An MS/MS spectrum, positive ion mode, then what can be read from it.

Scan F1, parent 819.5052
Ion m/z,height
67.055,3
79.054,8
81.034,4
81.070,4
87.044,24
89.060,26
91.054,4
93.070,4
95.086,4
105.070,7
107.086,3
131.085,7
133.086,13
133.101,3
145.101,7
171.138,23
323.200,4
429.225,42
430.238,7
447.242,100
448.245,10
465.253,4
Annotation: Low-mass fragments fit 171.138 C10H19O2+, 145.101 C11H13+, 131.085 C10H11+, 105.070 C8H9+, 89.060 C4H9O2+, 87.044 C4H7O2+, 79.054 C6H7+. Commonly read as 89.060 (polyethylene glycol unit), though other structures fit. Observed at 5.7 min.

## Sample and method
Organism or sample type: Homo sapiens
Instrument: Q Exactive
Study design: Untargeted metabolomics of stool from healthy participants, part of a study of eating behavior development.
Method: C18 RP-UHPLC, Q Exactive, positive mode
Extract: ethanol-water (9:1)
Clinical group: healthy
Material: stool
Data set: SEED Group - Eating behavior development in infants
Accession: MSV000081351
